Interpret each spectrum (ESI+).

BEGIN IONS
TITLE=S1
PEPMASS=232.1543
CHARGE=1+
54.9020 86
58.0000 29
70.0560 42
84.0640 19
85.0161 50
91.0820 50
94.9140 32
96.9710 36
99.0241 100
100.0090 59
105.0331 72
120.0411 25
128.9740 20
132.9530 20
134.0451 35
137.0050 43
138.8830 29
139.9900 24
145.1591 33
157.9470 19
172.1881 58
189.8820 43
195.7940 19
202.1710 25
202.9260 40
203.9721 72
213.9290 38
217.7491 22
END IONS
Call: Best ion formula, uncertain: C11H22NO4+. Retention time: 3426 s.

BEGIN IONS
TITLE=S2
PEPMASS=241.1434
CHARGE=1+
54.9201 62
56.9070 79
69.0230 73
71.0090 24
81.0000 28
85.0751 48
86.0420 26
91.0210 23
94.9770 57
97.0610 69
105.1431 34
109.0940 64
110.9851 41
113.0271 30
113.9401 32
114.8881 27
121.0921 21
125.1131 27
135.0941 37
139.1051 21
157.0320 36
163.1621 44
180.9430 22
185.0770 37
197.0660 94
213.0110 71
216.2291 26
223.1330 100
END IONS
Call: Best ion formula, uncertain: C13H21O4+. Much of the strong signal is not assigned to this ion. Retention time: 3427 s.

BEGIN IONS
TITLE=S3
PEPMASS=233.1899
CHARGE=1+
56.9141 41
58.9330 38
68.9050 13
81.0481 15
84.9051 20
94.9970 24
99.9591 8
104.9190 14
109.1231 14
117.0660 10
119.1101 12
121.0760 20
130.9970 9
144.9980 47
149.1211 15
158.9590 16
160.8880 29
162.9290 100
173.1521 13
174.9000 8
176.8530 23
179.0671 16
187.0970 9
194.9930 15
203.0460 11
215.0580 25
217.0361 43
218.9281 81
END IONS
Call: No confident match or formula. Retention time: 3428 s.

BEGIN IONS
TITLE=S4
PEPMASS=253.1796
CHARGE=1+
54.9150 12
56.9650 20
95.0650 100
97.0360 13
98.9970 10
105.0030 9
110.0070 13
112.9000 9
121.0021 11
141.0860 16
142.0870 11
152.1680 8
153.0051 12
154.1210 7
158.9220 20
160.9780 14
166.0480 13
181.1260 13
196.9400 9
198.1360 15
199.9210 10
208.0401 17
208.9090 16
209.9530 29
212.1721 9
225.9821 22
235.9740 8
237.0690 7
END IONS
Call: Best ion formula, uncertain: C15H25O3+. This ion alone may not settle the call. Much of the strong signal is not assigned to this ion. Retention time: 3428 s.

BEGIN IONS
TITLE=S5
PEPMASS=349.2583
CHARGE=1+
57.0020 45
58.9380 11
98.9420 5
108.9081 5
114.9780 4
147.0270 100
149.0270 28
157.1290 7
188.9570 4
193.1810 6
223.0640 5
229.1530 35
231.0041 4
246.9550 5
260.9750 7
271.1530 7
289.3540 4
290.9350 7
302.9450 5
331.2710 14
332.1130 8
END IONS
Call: Best ion formula, uncertain: C18H37O6+. A better scan would help confirm this. Much of the strong signal is not assigned to this ion. Retention time: 3428 s.

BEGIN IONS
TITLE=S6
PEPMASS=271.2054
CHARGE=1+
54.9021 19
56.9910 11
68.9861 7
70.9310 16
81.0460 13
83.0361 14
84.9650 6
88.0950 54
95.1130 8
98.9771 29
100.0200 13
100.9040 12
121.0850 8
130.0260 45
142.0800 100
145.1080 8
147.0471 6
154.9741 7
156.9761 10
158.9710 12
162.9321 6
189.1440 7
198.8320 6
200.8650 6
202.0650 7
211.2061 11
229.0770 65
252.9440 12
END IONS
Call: No annotation. Retention time: 3428 s.

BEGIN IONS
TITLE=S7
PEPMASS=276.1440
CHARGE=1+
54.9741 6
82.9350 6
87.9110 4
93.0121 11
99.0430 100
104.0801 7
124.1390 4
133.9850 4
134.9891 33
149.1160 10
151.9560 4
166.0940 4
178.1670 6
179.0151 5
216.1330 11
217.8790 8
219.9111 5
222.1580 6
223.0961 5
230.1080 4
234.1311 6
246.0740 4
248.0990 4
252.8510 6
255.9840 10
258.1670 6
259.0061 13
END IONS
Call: Best ion formula, uncertain: C12H22NO6+. Estimated probability 0.60. Retention time: 3428 s.
Peaks: 99.0430 C5H7O2+ loss of C7H15NO4 | 149.1160 C7H17O3+ loss of C5H5NO3 | 223.0961 C12H15O4+ loss of 2 H2O + NH3

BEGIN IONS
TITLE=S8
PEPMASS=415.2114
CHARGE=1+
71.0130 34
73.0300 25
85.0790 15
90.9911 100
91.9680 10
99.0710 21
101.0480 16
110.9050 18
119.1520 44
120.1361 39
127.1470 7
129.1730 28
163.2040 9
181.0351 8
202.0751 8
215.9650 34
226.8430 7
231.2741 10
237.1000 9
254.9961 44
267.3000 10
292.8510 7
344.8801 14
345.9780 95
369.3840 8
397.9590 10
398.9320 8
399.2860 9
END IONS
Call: Best ion formula, uncertain: C24H31O6+. Much of the strong signal is not assigned to this ion. Retention time: 3429 s.

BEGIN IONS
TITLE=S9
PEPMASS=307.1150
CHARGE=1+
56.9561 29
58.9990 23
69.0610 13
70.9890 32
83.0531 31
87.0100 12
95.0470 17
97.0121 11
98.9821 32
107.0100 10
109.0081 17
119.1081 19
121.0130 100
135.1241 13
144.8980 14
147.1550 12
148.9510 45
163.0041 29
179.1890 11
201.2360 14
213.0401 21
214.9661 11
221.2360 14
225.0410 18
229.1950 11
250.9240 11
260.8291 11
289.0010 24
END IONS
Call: Best ion formula, uncertain: C14H20NaO6+. Retention time: 3429 s.

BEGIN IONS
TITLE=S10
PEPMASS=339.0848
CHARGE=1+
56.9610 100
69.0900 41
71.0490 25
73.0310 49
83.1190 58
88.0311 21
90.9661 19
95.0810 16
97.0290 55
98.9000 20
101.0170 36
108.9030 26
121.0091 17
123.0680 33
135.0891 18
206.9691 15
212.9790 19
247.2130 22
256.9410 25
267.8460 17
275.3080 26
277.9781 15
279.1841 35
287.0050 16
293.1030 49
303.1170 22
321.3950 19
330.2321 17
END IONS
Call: No confident match or formula. Retention time: 3429 s.

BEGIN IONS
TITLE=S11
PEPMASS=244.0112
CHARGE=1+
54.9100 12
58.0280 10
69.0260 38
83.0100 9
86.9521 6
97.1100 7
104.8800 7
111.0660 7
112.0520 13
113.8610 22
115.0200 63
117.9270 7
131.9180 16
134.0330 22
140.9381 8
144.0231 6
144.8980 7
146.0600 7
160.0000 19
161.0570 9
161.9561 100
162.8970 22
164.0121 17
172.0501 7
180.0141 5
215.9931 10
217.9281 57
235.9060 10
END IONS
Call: Unknown. Retention time: 3430 s.

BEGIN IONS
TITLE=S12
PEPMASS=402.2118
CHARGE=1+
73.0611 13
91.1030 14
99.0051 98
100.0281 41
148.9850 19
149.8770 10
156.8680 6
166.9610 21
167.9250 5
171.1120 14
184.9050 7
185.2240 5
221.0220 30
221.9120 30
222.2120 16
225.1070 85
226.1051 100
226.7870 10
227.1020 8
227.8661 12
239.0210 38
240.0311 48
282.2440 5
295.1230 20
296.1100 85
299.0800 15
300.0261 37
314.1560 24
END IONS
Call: Likely siloxane background ion. A better scan would help confirm this. Estimated probability 0.93. Retention time: 3430 s.

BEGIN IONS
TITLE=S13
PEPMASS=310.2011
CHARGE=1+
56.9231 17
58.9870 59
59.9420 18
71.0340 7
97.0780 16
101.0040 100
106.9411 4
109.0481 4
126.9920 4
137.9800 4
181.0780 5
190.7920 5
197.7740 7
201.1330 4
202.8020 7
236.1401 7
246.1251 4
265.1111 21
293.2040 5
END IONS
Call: Best ion formula, uncertain: C17H28NO4+. Much of the strong signal is not assigned to this ion. Retention time: 3430 s.

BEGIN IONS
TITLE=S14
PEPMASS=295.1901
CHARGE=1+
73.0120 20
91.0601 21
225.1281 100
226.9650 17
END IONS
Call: Likely siloxane background ion. A better scan would help confirm this. Estimated probability 0.93. Retention time: 3430 s.

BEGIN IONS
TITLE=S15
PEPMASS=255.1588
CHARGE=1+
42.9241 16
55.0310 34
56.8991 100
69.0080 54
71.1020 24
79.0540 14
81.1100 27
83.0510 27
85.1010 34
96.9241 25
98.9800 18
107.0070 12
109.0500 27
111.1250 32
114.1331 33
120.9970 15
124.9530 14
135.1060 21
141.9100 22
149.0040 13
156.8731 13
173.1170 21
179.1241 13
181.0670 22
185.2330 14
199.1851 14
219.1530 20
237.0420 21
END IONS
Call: Unassigned. Retention time: 3431 s.

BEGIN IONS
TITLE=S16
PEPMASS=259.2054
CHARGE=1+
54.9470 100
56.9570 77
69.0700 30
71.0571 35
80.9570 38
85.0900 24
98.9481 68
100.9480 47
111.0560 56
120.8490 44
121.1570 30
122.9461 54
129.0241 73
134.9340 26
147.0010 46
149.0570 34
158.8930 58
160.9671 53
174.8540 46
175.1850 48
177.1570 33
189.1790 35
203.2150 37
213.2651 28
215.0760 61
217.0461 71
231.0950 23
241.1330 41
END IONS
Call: Unassigned. Retention time: 3431 s.

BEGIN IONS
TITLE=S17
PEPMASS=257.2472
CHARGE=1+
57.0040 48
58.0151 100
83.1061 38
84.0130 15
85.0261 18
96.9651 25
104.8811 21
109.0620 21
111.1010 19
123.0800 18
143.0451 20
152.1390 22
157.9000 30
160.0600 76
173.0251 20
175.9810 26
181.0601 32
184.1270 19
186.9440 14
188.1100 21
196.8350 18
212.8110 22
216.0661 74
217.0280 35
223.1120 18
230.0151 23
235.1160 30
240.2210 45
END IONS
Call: Precursor loses NH3 to 240.2210. Retention time: 3431 s.

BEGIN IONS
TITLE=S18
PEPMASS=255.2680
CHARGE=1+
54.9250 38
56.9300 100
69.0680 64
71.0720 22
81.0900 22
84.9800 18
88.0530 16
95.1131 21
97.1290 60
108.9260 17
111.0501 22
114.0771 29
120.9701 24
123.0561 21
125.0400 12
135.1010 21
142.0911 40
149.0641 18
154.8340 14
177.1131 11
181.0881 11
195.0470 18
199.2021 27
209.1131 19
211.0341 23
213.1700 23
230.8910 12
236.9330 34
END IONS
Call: Unknown. Retention time: 3432 s.

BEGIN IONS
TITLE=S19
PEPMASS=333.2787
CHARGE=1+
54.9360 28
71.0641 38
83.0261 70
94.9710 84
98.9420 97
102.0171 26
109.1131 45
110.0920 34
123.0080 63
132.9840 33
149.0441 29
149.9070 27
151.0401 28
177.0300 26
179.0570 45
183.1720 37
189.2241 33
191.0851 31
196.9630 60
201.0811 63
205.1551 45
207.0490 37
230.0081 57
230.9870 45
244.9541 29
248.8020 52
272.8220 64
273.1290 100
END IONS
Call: Best ion formula, uncertain: C22H37O2+. Much of the strong signal is not assigned to this ion. Retention time: 3432 s.

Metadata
Organism or sample type: Homo sapiens
MS platform: Orbitrap Eclipse
Preparation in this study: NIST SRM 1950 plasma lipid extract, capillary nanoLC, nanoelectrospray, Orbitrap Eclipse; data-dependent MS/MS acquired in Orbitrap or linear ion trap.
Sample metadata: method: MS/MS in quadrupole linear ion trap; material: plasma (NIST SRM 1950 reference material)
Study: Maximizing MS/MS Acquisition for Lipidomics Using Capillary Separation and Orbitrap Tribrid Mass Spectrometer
